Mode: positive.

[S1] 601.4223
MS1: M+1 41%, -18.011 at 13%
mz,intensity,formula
121.104,9,
133.103,14,
145.102,14,C11H13+
147.071,8,
157.101,9,C12H13+
159.116,11,C12H15+
165.092,25,C10H13O2+
195.140,8,
203.142,19,C14H19O+
221.154,100,C14H21O2+
222.152,15,
352.241,8,
583.426,11,
601.421,12,precursor
Result: Ion formula C40H57O4+; adduct and structure open. A better scan would help confirm this. Confidence 0.97. It comes off at 175 s. Collision energy 20.

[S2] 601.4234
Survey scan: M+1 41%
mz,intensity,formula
105.069,18,C8H9+
119.085,18,C9H11+
121.100,18,
133.107,20,
145.100,14,C11H13+
147.086,14,
147.119,13,
165.093,41,
171.116,17,C13H15+
173.130,15,
183.113,14,
195.119,13,
203.142,16,C14H19O+
221.154,100,C14H21O2+
Result: Best ion formula, uncertain: C40H57O4+. Confidence 0.68. It comes off at 170 s. Collision energy 20.
Chance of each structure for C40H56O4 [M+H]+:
9'-cis-neoxanthin, CC(C=C=C1C(C)(C)CC(O)CC1(C)O)=CC=CC(C)=CC=CC=C(C)C=CC=C(C)C=CC12OC1(C)CC(O)CC2(C)C 10%
other 90%

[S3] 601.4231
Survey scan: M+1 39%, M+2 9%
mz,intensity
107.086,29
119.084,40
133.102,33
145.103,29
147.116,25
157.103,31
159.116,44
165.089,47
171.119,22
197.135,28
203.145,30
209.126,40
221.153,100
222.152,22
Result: Ion formula C40H57O4+; adduct and structure open. It comes off at 167 s. Collision energy 20.

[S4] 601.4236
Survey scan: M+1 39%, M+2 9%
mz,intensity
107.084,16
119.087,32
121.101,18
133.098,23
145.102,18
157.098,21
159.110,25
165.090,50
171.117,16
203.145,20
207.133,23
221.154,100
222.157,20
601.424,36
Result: Ion formula C40H57O4+; adduct and structure open. A better scan would help confirm this. It comes off at 168 s. Collision energy 20.

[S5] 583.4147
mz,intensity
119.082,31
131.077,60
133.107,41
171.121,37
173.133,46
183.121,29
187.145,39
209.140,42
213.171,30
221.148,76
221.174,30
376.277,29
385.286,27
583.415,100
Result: Ion formula C40H55O3+; adduct and structure open. This ion alone may not settle the call. Much of the strong signal is not assigned to this ion. It comes off at 166 s. Collision energy 20.

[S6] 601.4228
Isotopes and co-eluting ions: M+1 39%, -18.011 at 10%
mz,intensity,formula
119.086,19,C9H11+
121.102,18,
147.081,12,C10H11O+
157.103,17,
158.106,18,
159.117,12,C12H15+
165.092,45,C10H13O2+
171.113,16,
173.137,10,
203.145,17,C14H19O+
221.155,100,C14H21O2+
222.157,13,
223.152,10,
583.383,14,
Result: Ion formula C40H57O4+; adduct and structure open. Class: Prenol lipids. A better scan would help confirm this. Confidence 0.97. It comes off at 173 s. Collision energy 20.

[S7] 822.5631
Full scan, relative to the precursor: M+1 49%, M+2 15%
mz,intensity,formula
184.073,100,C5H15NO4P+
185.074,6,
332.124,5,C14H23NO6P+
Result: Probably PC 38:6;O, C46H80NO9P, as [M+H]+. Confidence 0.88. It comes off at 170 s. Collision energy 20.

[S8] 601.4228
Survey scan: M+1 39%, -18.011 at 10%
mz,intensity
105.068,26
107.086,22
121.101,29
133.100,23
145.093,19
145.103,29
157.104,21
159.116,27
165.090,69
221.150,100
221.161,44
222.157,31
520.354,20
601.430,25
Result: Best ion formula, uncertain: C40H57O4+. Much of the strong signal is not assigned to this ion. It comes off at 172 s. Collision energy 20.

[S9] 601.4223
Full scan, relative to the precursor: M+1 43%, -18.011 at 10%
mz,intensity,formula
119.086,13,C9H11+
133.101,12,C10H13+
145.105,12,
147.079,18,C10H11O+
157.101,20,C12H13+
159.121,22,
165.093,43,
171.119,19,
187.143,14,
203.145,20,
207.110,12,
221.153,100,C14H21O2+
222.156,23,
601.414,18,
Result: Best ion formula, uncertain: C40H57O4+. A better scan would help confirm this. Confidence 0.89. It comes off at 171 s. Collision energy 20.

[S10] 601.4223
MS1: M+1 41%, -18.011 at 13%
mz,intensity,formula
121.102,28,
147.081,16,C10H11O+
151.082,15,
159.117,13,C12H15+
161.125,16,
165.094,53,
171.116,14,C13H15+
174.143,11,
183.119,12,
203.143,26,C14H19O+
221.154,100,C14H21O2+
222.159,13,
237.152,11,
601.418,12,
Result: Best ion formula, uncertain: C40H57O4+. Confidence 0.86. It comes off at 176 s. Collision energy 20.
Chance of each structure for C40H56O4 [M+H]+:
9'-cis-neoxanthin, CC(C=C=C1C(C)(C)CC(O)CC1(C)O)=CC=CC(C)=CC=CC=C(C)C=CC=C(C)C=CC12OC1(C)CC(O)CC2(C)C 25%
Oscillol, CC(C=CC=C(C)C=CC=C(C)C=CC(O)C(C)(C)O)=CC=CC=C(C)C=CC=C(C)C=CC=C(C)C=CC(O)C(C)(C)O 3%
auroxanthin, CC(C=CC=C(C)C1C=C2C(C)(C)CC(O)CC2(C)O1)=CC=CC=C(C)C=CC=C(C)C1C=C2C(C)(C)CC(O)CC2(C)O1 3%
other 69%

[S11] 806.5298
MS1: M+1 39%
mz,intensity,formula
119.081,6,
175.147,8,C13H19+
213.137,5,
259.198,6,
331.264,18,C22H35O2+
332.267,11,
346.236,13,C21H32NO3+
387.288,48,C25H39O3+
388.289,13,
665.514,100,C43H69O5+
666.514,38,
667.530,12,C43H71O5+
763.504,6,
806.539,37,precursor
Result: Ion C45H77NO9P+, likely [M+H]+ of C45H76NO9P; structure open. Confidence 0.75. It comes off at 175 s. Collision energy 20.

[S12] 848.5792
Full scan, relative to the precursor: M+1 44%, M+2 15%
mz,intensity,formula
184.073,100,C5H15NO4P+
185.078,5,
848.567,23,
Result: Probably PC 40:7;O, C48H82NO9P, as [M+H]+. A better scan would help confirm this. Confidence 0.84. It comes off at 172 s. Collision energy 20.

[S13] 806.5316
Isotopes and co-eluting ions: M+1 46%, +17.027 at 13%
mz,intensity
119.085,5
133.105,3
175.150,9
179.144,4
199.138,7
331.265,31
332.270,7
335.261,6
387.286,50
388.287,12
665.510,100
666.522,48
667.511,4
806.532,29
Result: Best ion formula, uncertain: C45H77NO9P+. It comes off at 174 s. Collision energy 20.

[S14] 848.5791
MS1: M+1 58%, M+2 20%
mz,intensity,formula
184.074,100,C5H15NO4P+
185.078,5,
848.574,41,precursor
Result: Probably PC 40:7;O, C48H82NO9P, as [M+H]+. Confidence 0.90. It comes off at 175 s. Collision energy 20.

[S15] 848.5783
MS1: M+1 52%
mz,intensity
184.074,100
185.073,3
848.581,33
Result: Probably PC 40:7;O, C48H82NO9P, as [M+H]+. A better scan would help confirm this. Confidence 0.84. It comes off at 175 s. Collision energy 20.

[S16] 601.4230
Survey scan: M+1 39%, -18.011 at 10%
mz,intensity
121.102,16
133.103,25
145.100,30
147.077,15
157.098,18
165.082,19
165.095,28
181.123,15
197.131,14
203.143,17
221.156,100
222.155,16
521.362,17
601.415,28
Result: Best ion formula, uncertain: C40H57O4+. Much of the strong signal is not assigned to this ion. It comes off at 171 s. Collision energy 20.

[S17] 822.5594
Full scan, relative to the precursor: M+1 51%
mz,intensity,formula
184.047,9,
184.072,100,C5H15NO4P+
185.077,7,
822.557,23,precursor
Result: Probably PC 38:6;O, C46H80NO9P, as [M+H]+. Confidence 0.87. It comes off at 170 s. Collision energy 20.

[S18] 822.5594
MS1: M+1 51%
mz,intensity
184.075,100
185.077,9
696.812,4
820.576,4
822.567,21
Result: Probably PC 38:6;O, C46H80NO9P, as [M+H]+. Confidence 0.84. It comes off at 169 s. Collision energy 20.

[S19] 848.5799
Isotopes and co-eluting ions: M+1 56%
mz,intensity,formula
184.073,100,C5H15NO4P+
185.074,4,
848.583,29,precursor
Result: Probably PC 40:7;O, C48H82NO9P, as [M+H]+. Confidence 0.90. It comes off at 172 s. Collision energy 20.

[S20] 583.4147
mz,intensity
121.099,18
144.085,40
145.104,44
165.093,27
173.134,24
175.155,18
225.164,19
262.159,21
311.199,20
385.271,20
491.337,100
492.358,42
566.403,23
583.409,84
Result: No annotation. It comes off at 166 s. Collision energy 20.

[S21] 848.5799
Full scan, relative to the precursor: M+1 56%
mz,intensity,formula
184.075,100,C12H10NO+
185.072,5,
848.575,32,precursor
Result: Probably PC 40:7;O, C48H82NO9P, as [M+H]+. A better scan would help confirm this. Confidence 0.84. It comes off at 172 s. Collision energy 20.

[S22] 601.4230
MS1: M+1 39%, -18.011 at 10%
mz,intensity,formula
134.099,13,
145.103,22,
147.081,20,C10H11O+
157.103,16,
159.117,14,C12H15+
165.092,26,C10H13O2+
171.120,19,
203.144,28,C14H19O+
221.152,100,C14H21O2+
233.132,22,C18H17+
234.154,12,
425.252,15,
521.357,15,
601.432,14,precursor
Result: Best ion formula, uncertain: C40H57O4+. Confidence 0.68. It comes off at 172 s. Collision energy 20.
Chance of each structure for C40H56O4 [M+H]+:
capsorubin, CC(C=CC=C(C)C=CC(=O)C1(C)CC(O)CC1(C)C)=CC=CC=C(C)C=CC=C(C)C=CC(=O)C1(C)CC(O)CC1(C)C 25%
other 75%

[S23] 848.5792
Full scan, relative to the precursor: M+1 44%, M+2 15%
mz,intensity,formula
184.073,100,C5H15NO4P+
848.582,31,precursor
Result: Probably PC 40:7;O, C48H82NO9P, as [M+H]+. A better scan would help confirm this. Confidence 0.84. It comes off at 173 s. Collision energy 20.

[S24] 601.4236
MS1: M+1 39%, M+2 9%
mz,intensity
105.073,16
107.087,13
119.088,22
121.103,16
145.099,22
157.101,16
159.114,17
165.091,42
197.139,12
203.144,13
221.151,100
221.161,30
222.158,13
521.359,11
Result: Ion formula C40H57O4+; adduct and structure open. A better scan would help confirm this. Much of the strong signal is not assigned to this ion. It comes off at 169 s. Collision energy 20.

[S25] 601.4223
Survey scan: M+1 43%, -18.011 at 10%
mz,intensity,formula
105.070,12,C8H9+
119.085,18,C9H11+
133.104,12,
145.101,18,C11H13+
157.101,21,C12H13+
159.117,23,C12H15+
165.091,29,C10H13O2+
203.147,17,
221.153,100,C14H21O2+
222.156,34,
300.192,16,
314.228,14,
352.226,19,
520.355,17,
Result: Ion formula C40H57O4+; adduct and structure open. A better scan would help confirm this. Confidence 0.97. It comes off at 171 s. Collision energy 20.

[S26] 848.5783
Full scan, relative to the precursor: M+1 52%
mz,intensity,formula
184.073,100,C5H15NO4P+
185.080,6,C9H13O4+
848.580,39,precursor
Result: Probably PC 40:7;O, C48H82NO9P, as [M+H]+. A better scan would help confirm this. Confidence 0.84. It comes off at 174 s. Collision energy 20.

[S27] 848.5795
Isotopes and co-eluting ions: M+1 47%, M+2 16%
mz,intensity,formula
184.074,100,C5H15NO4P+
185.073,3,
848.578,36,precursor
Result: Probably PC 40:7;O, C48H82NO9P, as [M+H]+. Confidence 0.90. It comes off at 173 s. Collision energy 20.

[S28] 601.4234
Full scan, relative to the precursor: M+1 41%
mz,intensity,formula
119.085,13,C9H11+
145.102,27,C11H13+
157.102,16,C12H13+
165.093,43,
197.131,10,
203.146,24,
209.135,9,
211.146,10,C16H19+
221.154,100,C14H21O2+
222.159,13,
239.183,9,
352.232,9,
520.349,14,
601.428,14,precursor
Result: Ion formula C40H57O4+; adduct and structure open. A better scan would help confirm this. Confidence 0.97. It comes off at 170 s. Collision energy 20.

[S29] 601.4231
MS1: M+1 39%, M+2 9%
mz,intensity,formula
107.087,30,C8H11+
121.102,32,
131.086,21,C10H11+
133.103,38,
145.101,45,C11H13+
147.116,22,C11H15+
159.115,30,
165.091,59,C10H13O2+
171.117,28,C13H15+
197.134,30,C15H17+
203.139,37,
209.135,23,
221.153,100,C14H21O2+
601.422,27,precursor
Result: Ion formula C40H57O4+; adduct and structure open. A better scan would help confirm this. Confidence 0.97. It comes off at 167 s. Collision energy 20.

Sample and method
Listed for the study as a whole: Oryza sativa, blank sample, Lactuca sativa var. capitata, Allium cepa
MS platform: Waters Xevo G2 Q-Tof
This injection: tissue: leaf, stem; organism: Cucumis melo var. cantalupo; cultivar: Lennon; growth med: soil (promix and vermiculite)
Project: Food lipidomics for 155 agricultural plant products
